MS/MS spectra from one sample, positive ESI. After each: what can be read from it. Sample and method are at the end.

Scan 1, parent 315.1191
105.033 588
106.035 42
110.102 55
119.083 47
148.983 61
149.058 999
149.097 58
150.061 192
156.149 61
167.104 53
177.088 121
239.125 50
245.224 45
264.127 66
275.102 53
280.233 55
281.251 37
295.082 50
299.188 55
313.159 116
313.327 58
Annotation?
Ion formula probably C18H19O5+. A better scan would help confirm this. Estimated probability 0.70. RT 6.2 min.
Ranked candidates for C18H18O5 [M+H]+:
  0.27 Diethylene glycol dibenzoate, O=C(OCCOCCOC(=O)c1ccccc1)c1ccccc1
  0.73 something else

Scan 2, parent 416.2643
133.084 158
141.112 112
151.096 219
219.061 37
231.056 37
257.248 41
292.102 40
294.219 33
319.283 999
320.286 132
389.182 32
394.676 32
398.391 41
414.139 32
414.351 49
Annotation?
Tentatively 2-[2-(2-dodecoxyethoxy)ethoxy]ethyl hydrogen sulfate, CCCCCCCCCCCCOCCOCCOCCOS(=O)(=O)O or a related isomer (C18H38O7S, [M+NH4]+). A better scan would help confirm this. Estimated probability 0.54. RT 6.3 min.
Ranked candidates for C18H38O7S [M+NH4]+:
  0.54 2-[2-(2-dodecoxyethoxy)ethoxy]ethyl hydrogen sulfate, CCCCCCCCCCCCOCCOCCOCCOS(=O)(=O)O
  0.46 something else

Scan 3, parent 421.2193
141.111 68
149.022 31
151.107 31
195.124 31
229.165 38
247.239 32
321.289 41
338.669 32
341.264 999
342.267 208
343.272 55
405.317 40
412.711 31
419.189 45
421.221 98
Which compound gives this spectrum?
Precursor loses SO3 to 341.264. Tentatively 2-[2-(2-dodecoxyethoxy)ethoxy]ethyl hydrogen sulfate, CCCCCCCCCCCCOCCOCCOCCOS(=O)(=O)O or a related isomer (C18H38O7S, [M+Na]+). Estimated probability 0.51. RT 6.3 min.
Ranked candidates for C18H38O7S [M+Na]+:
  0.51 2-[2-(2-dodecoxyethoxy)ethoxy]ethyl hydrogen sulfate, CCCCCCCCCCCCOCCOCCOCCOS(=O)(=O)O
  0.49 something else

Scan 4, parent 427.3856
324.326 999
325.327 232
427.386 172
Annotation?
Ion formula probably C25H51N2O3+. A better scan would help confirm this. Estimated probability 0.89. RT 6.3 min.
Ranked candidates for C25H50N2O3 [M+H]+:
  0.47 carboxymethyl-dimethyl-[3-(octadecanoylamino)propyl]azanium, CCCCCCCCCCCCCCCCCC(=O)NCCC[N+](C)(C)CC(=O)[O-]
  0.03 CC(C)CCCCCCCCCCCCCCC(=O)NCCC[N+](C)(C)CC(=O)[O-]
  0.50 something else

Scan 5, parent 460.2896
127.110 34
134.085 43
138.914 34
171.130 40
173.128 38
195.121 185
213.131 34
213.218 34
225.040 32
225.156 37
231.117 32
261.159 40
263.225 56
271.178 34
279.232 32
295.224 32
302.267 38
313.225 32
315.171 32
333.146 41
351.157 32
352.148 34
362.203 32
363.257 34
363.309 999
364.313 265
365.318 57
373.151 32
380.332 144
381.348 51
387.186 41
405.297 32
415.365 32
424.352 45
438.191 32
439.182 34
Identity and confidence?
Precursor loses SO3 to 380.332. Tentatively CCCCCCCCCCCCOCCOCCOCCOCCOS(=O)(=O)O or a related isomer (C20H42O8S, [M+NH4]+). A better scan would help confirm this. Estimated probability 0.59. RT 6.3 min.
Ranked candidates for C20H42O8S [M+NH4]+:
  0.59 CCCCCCCCCCCCOCCOCCOCCOCCOS(=O)(=O)O
  0.41 something else

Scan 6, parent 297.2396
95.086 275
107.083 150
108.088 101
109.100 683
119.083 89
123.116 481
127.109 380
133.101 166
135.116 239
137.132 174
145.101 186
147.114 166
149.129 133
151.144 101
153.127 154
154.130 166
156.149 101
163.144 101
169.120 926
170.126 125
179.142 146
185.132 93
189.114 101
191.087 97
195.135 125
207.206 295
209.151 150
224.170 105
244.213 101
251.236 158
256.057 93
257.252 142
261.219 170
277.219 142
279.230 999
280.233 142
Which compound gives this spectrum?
Precursor loses H2O to 279.230, 2 H2O to 261.219. C18H33O3+; most likely C18H32O3 as [M+H]+. No structure assigned. Estimated probability 0.78. RT 6.3 min.

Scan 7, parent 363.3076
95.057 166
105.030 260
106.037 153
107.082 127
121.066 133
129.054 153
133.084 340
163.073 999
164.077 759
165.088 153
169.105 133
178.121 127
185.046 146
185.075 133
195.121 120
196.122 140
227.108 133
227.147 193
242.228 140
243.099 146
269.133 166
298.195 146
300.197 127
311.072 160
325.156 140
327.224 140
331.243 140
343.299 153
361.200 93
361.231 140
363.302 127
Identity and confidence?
Ion formula probably C20H43O5+. A better scan would help confirm this. Much of the strong signal is not assigned to this ion. RT 6.3 min.

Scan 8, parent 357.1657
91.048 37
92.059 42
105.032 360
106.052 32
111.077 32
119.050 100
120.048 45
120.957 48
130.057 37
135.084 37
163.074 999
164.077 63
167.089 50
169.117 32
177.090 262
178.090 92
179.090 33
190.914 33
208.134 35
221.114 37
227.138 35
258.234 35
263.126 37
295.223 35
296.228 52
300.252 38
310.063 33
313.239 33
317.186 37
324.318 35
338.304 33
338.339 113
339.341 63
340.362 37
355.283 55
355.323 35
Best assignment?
C21H25O5+; most likely C21H24O5 as [M+H]+. No structure assigned. A better scan would help confirm this. Estimated probability 0.70. RT 6.4 min.

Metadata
Organism or sample type: Homo sapiens
MS platform: maXis
Study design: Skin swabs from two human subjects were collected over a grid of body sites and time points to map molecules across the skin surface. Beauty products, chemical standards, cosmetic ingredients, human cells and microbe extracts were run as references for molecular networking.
Material: skin swab
Dataset: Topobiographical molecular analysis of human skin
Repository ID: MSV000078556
